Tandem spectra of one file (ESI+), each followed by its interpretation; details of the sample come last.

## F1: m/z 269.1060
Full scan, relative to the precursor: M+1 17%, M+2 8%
74.079 / 4
104.053 / 4 = C4H10NS+
110.071 / 31 = C5H8N3+
119.072 / 8
120.081 / 4 = C8H10N+
134.091 / 3
136.062 / 10
142.095 / 4
145.086 / 7
146.063 / 4 = C6H12NOS+
148.070 / 18
148.087 / 7 = C8H10N3+
149.073 / 4
150.077 / 4
166.061 / 18 = C7H8N3O2+
175.124 / 3
193.108 / 17 = C9H13N4O+ loss of C2H4OS
196.090 / 12 = C9H14N3S+ loss of C2H3NO2
221.103 / 36 = C10H13N4O2+ loss of CH4S
222.107 / 4
222.167 / 11
223.144 / 3
223.170 / 7
224.174 / 16
241.111 / 14 = C10H17N4OS+ loss of CO
251.117 / 3
252.080 / 11 = C11H14N3O2S+ loss of NH3
269.106 / 100 = precursor
Result: Ion formula probably C11H17N4O2S+. (p = 0.68). Retention 3.1 min. Energy setting: 30.
Ranked candidates: methionylhistidine, CSCCC(N)C(=O)NC(Cc1cnc[nH]1)C(=O)O as [M+H-H2O]+ (11%) | CSCCC1NC(=O)C(Cc2cnc[nH]2)NC1=O as [M+H]+ (in silico) (6%) | Histidylmethionine, CSCCC(NC(=O)C(N)Cc1c[nH]cn1)C(=O)O as [M+H-H2O]+ (3%) | something else (80%)

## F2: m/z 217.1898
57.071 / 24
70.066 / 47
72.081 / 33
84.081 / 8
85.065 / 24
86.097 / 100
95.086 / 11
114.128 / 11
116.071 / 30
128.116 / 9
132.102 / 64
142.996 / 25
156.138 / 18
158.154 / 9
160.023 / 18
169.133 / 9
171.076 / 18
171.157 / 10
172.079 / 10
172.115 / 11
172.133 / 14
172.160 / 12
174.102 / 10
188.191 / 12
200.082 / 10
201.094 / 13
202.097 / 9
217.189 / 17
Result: Low-mass fragments fit 132.102 C6H14NO2+, 116.071 C5H10NO2+, 114.128 C7H16N+, 86.097 C5H12N+, 85.065 C5H9O+, 84.081 C5H10N+. The spectrum may be mixed. Retention 3.1 min. Energy setting: 30.

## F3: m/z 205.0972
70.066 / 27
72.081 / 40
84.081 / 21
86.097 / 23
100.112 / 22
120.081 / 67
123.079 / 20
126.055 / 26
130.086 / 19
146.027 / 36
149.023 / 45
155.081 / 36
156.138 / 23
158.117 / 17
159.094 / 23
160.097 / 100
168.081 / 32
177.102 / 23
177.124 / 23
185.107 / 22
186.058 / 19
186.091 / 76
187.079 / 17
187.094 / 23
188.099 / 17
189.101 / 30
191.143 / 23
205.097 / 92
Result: Ion formula probably C11H13N2O2+. The spectrum may be mixed. Retention 3.1 min. Energy setting: 30.

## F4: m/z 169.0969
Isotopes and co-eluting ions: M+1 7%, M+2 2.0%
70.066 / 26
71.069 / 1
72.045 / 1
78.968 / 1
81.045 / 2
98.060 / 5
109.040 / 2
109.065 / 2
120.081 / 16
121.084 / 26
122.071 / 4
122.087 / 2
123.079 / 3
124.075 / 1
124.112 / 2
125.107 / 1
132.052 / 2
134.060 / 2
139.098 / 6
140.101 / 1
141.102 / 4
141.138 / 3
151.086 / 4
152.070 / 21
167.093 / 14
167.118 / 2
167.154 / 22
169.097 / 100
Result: C8H13N2O2+; most likely C8H12N2O2 as [M+H]+. No structure assigned. Retention 3.2 min. Energy setting: 30.

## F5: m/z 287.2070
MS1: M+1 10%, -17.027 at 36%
57.071 / 14 = C4H9+
70.066 / 45 = C4H8N+
72.081 / 56 = C4H10N+
84.081 / 23 = C5H10N+
86.097 / 68 = C5H12N+
110.071 / 31 = C5H8N3+
112.076 / 12 = C6H10NO+
116.071 / 62 = C5H10NO2+
118.086 / 17 = C5H12NO2+
120.081 / 13 = C8H10N+
128.107 / 38 = C7H14NO+
129.102 / 49 = C6H13N2O+
130.065 / 96 = C9H8N+
131.068 / 41
132.102 / 31 = C6H14NO2+
142.086 / 18 = C7H12NO2+
142.122 / 19 = C8H16NO+
150.077 / 23
171.113 / 14 = C8H15N2O2+
174.087 / 32 = C6H12N3O3+
181.097 / 14
197.128 / 39 = C10H17N2O2+ loss of C3H10N2O
225.123 / 100
227.138 / 19 = C11H19N2O3+ loss of C2H8N2
245.128 / 24
271.128 / 14
271.149 / 12
285.133 / 29
Result: Ion formula probably C13H27N4O3+. This spectrum alone may not be enough to confirm it. (p = 0.70). Retention 3.2 min. Energy setting: 30.

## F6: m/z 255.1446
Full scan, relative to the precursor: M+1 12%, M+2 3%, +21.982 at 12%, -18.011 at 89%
70.066 / 10 = C4H8N+
88.058 / 3
91.055 / 2
110.071 / 2
113.071 / 2
120.081 / 2
134.054 / 4
135.058 / 2
166.086 / 1
167.118 / 3
182.049 / 2
183.052 / 1
194.129 / 1
195.113 / 30 = C10H15N2O2+ loss of CH4N2O
196.116 / 4
209.128 / 2
210.058 / 1
210.123 / 2
211.086 / 3
229.097 / 9
238.118 / 100 = C11H16N3O3+ loss of NH3
239.122 / 14
253.120 / 1
253.156 / 3
253.194 / 3
Result: C11H19N4O3+; most likely C11H18N4O3 as [M+H]+. No structure assigned. (p = 0.75). Retention 3.2 min. Energy setting: 30.
Ranked candidates for C11H18N4O3 [M+H]+: NC(=O)NCCCC1NC(=O)C2CCCN2C1=O (in silico) (22%) | something else (78%)

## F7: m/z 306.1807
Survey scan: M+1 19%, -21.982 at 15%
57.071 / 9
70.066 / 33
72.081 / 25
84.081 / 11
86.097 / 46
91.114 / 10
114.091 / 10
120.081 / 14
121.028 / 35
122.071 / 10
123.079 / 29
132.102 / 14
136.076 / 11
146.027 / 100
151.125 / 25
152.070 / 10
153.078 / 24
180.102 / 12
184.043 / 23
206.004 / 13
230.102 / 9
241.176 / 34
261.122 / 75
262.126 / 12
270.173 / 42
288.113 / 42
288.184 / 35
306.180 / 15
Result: Neutral losses: C2H7N to 261.122. Low-mass fragments fit 152.070 C8H10NO2+, 136.076 C8H10NO+, 132.102 C6H14NO2+, 122.071 C6H8N3+, 120.081 C8H10N+, 114.091 C6H12NO+, 86.097 C5H12N+, 84.081 C5H10N+, 72.081 C4H10N+, 70.066 C4H8N+. Retention 3.2 min. Energy setting: 30.

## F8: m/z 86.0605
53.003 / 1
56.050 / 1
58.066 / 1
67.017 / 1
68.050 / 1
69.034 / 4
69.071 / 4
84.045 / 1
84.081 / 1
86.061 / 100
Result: Neutral losses: NH3 to 69.034. Low-mass fragments fit 84.045 C4H6NO+, 68.050 C4H6N+. The spectrum may be mixed. Retention 3.2 min. Energy setting: 30.

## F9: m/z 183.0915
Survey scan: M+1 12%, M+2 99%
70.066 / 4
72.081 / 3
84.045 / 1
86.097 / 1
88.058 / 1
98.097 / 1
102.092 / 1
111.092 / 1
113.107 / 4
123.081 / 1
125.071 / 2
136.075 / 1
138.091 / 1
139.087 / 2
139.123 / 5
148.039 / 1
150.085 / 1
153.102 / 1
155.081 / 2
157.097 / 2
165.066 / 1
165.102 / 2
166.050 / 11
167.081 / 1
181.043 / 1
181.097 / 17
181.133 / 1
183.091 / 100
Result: Low-mass fragments fit 102.092 C5H12NO+, 72.081 C4H10N+. Retention 3.2 min. Energy setting: 30.

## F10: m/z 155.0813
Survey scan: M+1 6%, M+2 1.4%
58.066 / 5 = C3H8N+ loss of C4H3NO2
70.066 / 9 = C4H8N+ loss of C3H3NO2
72.082 / 1 = C4H10N+ loss of C3HNO2
82.066 / 2 = C5H8N+ loss of C2H3NO2
84.081 / 5 = C5H10N+ loss of C2HNO2
85.076 / 1 = C4H9N2+ loss of C3H2O2
86.097 / 3
95.061 / 6 = C5H7N2+ loss of C2H4O2
98.060 / 3 = C5H8NO+ loss of C2H3NO
99.092 / 2 = C5H11N2+ loss of C2O2
110.060 / 2 = C6H8NO+ loss of CH3NO
112.076 / 2 = C6H10NO+ loss of HNCO
112.087 / 2
113.071 / 2 = C5H9N2O+ loss of C2H2O
113.107 / 4
114.065 / 3
115.087 / 4
125.071 / 2 = C6H9N2O+ loss of CH2O
126.091 / 8
127.087 / 9 = C6H11N2O+ loss of CO
127.123 / 6
132.075 / 2
135.092 / 1
136.076 / 5
137.071 / 7 = C7H9N2O+ loss of H2O
138.092 / 1
153.102 / 5
155.081 / 100 = precursor
Result: Ion formula probably C7H11N2O2+. (p = 0.88). Retention 3.2 min. Energy setting: 30.
Ranked candidates for C7H10N2O2 [M+H]+: Cyclo-prolylglycine, O=C1NCC(=O)N2CCCC12 (25%) | something else (75%)

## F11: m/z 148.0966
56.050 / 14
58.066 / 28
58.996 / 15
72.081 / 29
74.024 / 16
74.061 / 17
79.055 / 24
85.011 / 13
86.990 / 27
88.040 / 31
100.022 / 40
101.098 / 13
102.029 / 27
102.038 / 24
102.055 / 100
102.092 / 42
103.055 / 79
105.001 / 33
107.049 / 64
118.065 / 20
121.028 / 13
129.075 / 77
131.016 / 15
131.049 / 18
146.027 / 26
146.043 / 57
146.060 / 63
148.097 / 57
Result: Ion formula C6H14NO3+; adduct and structure open. Much of the strong signal is not assigned to this ion. The spectrum may be mixed. Retention 3.2 min. Energy setting: 30.

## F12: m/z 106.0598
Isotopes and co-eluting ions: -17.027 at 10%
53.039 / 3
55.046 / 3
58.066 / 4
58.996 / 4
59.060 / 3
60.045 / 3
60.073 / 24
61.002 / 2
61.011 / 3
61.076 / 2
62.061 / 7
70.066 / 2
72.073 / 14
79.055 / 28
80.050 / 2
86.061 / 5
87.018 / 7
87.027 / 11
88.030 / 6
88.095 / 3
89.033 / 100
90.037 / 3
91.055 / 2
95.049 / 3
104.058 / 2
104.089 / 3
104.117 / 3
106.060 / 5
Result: Neutral losses: NH3 to 89.033, H2S to 72.073. Retention 3.2 min. Energy setting: 30.

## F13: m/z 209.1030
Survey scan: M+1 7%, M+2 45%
70.066 / 21 = C4H8N+
72.081 / 2 = C4H10N+
82.053 / 2
84.045 / 4 = C4H6NO+
86.097 / 3
88.067 / 1
110.071 / 20 = C5H8N3+ loss of C4H5NO2
120.039 / 2
120.081 / 7 = C8H10N+ loss of CH3N3O2
136.087 / 13 = C7H10N3+ loss of C2H3NO2
138.066 / 2 = C6H8N3O+ loss of C3H5NO
139.123 / 4
141.102 / 8 = C7H13N2O+ loss of C2N2O
146.117 / 4
150.112 / 2
164.082 / 5 = C8H10N3O+ loss of CH3NO
165.102 / 4
166.061 / 14 = C7H8N3O2+ loss of C2H5N
166.086 / 2
167.154 / 2
169.097 / 4 = C8H13N2O2+ loss of CN2
181.097 / 10
181.108 / 27 = C8H13N4O+ loss of CO
182.111 / 2
183.149 / 2
192.077 / 9 = C9H10N3O2+ loss of NH3
193.097 / 4
209.103 / 100 = precursor
Result: C9H13N4O2+; most likely C9H12N4O2 as [M+H]+. No structure assigned. (p = 0.83). Retention 3.2 min. Energy setting: 30.

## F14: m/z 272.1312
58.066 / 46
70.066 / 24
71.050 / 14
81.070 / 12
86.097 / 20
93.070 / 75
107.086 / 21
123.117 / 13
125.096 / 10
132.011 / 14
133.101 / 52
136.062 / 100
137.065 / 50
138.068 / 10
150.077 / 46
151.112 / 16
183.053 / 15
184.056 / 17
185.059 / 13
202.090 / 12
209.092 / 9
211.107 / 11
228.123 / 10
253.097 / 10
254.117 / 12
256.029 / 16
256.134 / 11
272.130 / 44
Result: Low-mass fragments fit 151.112 C10H15O+, 133.101 C10H13+, 125.096 C8H13O+, 123.117 C9H15+, 107.086 C8H11+, 93.070 C7H9+, 86.097 C5H12N+, 81.070 C6H9+, 71.050 C4H7O+, 70.066 C4H8N+. Retention 3.2 min. Energy setting: 30.

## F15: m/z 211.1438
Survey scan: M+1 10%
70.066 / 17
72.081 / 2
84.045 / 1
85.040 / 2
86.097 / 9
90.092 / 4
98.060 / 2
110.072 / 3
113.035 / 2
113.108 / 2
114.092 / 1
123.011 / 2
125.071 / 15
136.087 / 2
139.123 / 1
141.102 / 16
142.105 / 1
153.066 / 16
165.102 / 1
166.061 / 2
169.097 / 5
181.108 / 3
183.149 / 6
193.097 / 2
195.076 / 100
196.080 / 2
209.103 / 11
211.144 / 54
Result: C11H19N2O2+; most likely C11H18N2O2 as [M+H]+. No structure assigned. Retention 3.2 min. Energy setting: 30.

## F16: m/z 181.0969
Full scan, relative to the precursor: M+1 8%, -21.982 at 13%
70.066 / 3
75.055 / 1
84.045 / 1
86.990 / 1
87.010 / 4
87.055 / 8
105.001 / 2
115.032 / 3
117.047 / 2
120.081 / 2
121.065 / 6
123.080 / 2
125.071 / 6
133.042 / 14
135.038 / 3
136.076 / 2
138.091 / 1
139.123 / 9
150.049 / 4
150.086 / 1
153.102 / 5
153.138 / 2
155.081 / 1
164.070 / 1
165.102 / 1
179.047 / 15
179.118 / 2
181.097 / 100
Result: Ion formula probably C9H13N2O2+. Retention 3.2 min. Energy setting: 30.

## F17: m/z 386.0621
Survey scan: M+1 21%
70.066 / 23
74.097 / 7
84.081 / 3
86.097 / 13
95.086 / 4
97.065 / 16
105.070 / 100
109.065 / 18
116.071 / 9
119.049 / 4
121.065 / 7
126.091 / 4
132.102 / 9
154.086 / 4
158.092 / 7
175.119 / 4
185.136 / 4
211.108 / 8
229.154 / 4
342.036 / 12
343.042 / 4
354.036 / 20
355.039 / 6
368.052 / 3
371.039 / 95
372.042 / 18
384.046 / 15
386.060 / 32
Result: Neutral losses: CH4O to 354.036. Low-mass fragments fit 158.092 C6H12N3O2+, 132.102 C6H14NO2+, 121.065 C8H9O+, 116.071 C5H10NO2+, 109.065 C7H9O+, 105.070 C8H9+, 97.065 C6H9O+, 86.097 C5H12N+, 74.097 C4H12N+, 70.066 C4H8N+. Tentative formulas, best first: C18H16N3O3S2+, score 0.42; C9H18N5O8P2+, score 0.21; C17H12N3O8+, score 0.16. Retention 3.3 min. Energy setting: 30.

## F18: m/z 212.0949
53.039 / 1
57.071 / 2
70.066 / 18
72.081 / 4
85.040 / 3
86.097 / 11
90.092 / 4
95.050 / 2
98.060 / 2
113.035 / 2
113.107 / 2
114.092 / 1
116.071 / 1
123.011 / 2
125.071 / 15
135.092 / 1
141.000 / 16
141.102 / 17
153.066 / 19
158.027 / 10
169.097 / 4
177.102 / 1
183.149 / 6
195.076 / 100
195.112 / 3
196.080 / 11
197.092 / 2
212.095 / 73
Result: Ion formula probably C7H18NO4S+. This spectrum alone may not be enough to confirm it. The spectrum may be mixed. Retention 3.3 min. Energy setting: 30.

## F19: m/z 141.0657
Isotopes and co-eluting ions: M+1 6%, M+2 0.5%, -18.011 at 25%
81.045 / 14 = C4H5N2+ loss of C2H4O2
95.061 / 6 = C5H7N2+ loss of CH2O2
123.055 / 100 = C6H7N2O+ loss of H2O
124.059 / 8
139.086 / 1
139.123 / 2
141.066 / 31 = precursor
Result: Tentatively imidazole propionate, O=C(O)CCc1c[nH]cn1 (C6H8N2O2, [M+H]+). (p = 0.53). Retention 3.3 min. Energy setting: 30.
Ranked candidates for C6H8N2O2 [M+H]+: imidazole propionate, O=C(O)CCc1c[nH]cn1 (53%) | 2-(1,2-dihydropyrazin-2-yl)acetic acid, O=C(O)CC1C=NC=CN1 (5%) | something else (42%)

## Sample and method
Species: Mus musculus gut microbiota
Instrument: Thermo Q Exactive Orbitrap
Dose: 4 g/L
Material: culture medium of fecal microbiota
Method: HILIC positive mode
Treatment: 13C-inulin
Time: 24 h
This injection: matrix: Media
Study: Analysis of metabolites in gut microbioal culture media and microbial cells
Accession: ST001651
